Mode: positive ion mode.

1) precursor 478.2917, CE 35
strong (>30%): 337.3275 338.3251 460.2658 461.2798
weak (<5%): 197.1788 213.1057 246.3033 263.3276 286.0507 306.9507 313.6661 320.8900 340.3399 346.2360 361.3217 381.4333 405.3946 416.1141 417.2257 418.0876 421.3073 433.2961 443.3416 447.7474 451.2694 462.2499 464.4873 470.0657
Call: Tentative composition C23H45NO7P+. A better scan would help confirm this. Much of the strong signal is not assigned to this ion. tR 79.4 min.

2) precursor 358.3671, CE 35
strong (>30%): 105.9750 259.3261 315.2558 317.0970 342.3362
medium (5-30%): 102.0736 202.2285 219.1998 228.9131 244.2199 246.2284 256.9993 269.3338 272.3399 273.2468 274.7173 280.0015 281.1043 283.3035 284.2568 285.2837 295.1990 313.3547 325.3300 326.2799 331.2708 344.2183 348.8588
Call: Tentative composition C22H48NO2+. Much of the strong signal is not assigned to this ion. tR 79.5 min.

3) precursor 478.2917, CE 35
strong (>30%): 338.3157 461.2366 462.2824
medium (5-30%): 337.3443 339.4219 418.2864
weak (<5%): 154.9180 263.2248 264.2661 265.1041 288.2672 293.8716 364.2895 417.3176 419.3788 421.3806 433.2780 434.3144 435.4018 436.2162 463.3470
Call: Tentative composition C23H45NO7P+. A better scan would help confirm this. Much of the strong signal is not assigned to this ion. tR 79.5 min.

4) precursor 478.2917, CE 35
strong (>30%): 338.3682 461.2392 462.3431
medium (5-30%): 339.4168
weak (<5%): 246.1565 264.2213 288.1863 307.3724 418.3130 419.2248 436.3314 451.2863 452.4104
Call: Tentative composition C23H45NO7P+. A better scan would help confirm this. Much of the strong signal is not assigned to this ion. tR 79.6 min.

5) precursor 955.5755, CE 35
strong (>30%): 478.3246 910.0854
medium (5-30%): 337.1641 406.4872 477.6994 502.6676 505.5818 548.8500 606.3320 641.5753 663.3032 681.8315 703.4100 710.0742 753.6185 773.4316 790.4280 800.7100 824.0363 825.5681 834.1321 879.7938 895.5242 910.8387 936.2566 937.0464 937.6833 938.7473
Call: Tentative composition C46H89N2O14P2+. This ion alone may not settle the call. tR 79.6 min.

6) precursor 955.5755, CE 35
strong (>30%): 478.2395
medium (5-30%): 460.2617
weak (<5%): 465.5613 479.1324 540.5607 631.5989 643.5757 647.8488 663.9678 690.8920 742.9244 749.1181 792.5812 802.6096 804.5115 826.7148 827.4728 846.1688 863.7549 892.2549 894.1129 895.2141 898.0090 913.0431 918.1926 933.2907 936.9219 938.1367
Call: Tentatively the lipid LPE 18:2 (C23H44NO7P, [2M+H]+). This ion alone may not settle the call. tR 79.6 min.

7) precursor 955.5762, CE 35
strong (>30%): 478.3153 [C27H44NO6+]
medium (5-30%): 337.3024 460.5436 563.4802 620.8398 629.5552 642.2959 707.2403 719.7133 771.5060 786.2552 808.4407 825.6352 826.7919 831.4895 [C38H77N2O13P2+] 866.7254 879.2979 911.8156 915.6128 922.5864 936.8304 937.7888
weak (<5%): 507.3546 571.7485 597.5504 647.7988 781.9807 849.4397
Call: Tentatively the lipid LPE 18:2 (C23H44NO7P, [2M+H]+). This ion alone may not settle the call. tR 79.6 min.

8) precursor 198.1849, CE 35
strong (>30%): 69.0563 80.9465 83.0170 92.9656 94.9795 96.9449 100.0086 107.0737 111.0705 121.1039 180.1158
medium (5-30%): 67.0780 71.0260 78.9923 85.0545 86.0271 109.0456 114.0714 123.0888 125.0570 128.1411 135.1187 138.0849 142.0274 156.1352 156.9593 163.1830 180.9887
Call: Tentative composition C12H24NO+. A better scan would help confirm this. Much of the strong signal is not assigned to this ion. tR 80.2 min.

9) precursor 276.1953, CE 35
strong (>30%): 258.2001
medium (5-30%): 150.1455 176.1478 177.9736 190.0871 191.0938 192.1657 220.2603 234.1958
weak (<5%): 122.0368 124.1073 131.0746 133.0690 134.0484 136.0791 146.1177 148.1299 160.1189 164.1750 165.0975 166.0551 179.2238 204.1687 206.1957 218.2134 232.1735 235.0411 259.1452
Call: Tentative composition C17H26NO2+. Much of the strong signal is not assigned to this ion. tR 80.3 min.

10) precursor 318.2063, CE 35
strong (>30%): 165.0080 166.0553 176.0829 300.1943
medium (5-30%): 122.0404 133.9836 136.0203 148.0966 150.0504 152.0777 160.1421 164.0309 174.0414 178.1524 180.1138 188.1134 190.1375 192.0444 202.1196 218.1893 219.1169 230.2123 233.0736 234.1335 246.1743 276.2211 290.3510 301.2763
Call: Composition C19H28NO3+; not identified further. Much of the strong signal is not assigned to this ion. tR 80.4 min.

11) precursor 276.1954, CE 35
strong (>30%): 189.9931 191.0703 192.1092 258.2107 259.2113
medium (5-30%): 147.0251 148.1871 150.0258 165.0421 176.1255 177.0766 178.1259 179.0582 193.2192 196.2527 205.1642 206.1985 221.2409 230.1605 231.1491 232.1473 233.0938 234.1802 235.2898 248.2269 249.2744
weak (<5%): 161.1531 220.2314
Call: Tentative composition C17H26NO2+. Much of the strong signal is not assigned to this ion. tR 80.8 min.

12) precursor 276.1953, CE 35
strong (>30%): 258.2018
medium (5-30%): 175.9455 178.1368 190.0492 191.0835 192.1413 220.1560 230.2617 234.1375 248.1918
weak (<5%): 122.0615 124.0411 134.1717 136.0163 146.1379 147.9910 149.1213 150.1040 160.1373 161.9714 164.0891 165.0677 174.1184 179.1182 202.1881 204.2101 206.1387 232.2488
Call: Tentative composition C17H26NO2+. A better scan would help confirm this. Much of the strong signal is not assigned to this ion. tR 80.9 min.

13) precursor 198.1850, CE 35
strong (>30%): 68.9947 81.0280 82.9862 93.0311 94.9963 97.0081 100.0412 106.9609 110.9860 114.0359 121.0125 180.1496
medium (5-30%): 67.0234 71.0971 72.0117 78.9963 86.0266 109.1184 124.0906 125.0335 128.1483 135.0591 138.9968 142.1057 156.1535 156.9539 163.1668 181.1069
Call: Tentative composition C12H24NO+. Much of the strong signal is not assigned to this ion. tR 81.0 min.

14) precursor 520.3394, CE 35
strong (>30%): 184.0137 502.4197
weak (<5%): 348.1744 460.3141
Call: Tentative composition C26H51NO7P+. The spectrum may be mixed. tR 81.1 min.

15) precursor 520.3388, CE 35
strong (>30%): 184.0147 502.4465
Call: Tentative composition C26H51NO7P+. A better scan would help confirm this. tR 81.2 min.

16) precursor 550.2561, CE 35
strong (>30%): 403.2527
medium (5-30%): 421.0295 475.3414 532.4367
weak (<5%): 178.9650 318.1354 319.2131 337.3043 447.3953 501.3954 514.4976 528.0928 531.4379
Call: Formula candidates: C25H41N3NaO7S+ (47% of fragment height). tR 81.2 min.

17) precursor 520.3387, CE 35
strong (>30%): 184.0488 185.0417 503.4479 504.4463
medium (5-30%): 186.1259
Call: Tentative composition C26H51NO7P+. A better scan would help confirm this. Much of the strong signal is not assigned to this ion. tR 81.2 min.

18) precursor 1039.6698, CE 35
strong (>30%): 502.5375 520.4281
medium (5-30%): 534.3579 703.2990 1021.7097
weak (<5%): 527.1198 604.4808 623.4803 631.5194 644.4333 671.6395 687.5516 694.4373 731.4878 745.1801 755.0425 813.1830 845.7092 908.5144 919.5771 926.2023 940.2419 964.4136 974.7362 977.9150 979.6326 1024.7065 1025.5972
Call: Tentative composition C52H101N2O14P2+. This ion alone may not settle the call. Much of the strong signal is not assigned to this ion. tR 81.3 min.

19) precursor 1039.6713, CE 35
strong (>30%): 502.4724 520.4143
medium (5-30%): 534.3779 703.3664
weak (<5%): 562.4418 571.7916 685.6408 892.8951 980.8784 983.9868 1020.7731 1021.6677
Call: Tentative composition C52H101N2O14P2+. This ion alone may not settle the call. Much of the strong signal is not assigned to this ion. tR 81.3 min.

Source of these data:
Listed for the study as a whole: Petroselinum crispum, blank sample
Instrument: LTQ-FT (Thermo Fisher Scientific)
Sample: treatment: cultivation shelf grown; tissue: root; cultivar: Paramount
Title: LC-MS analysis of parsley
Accession: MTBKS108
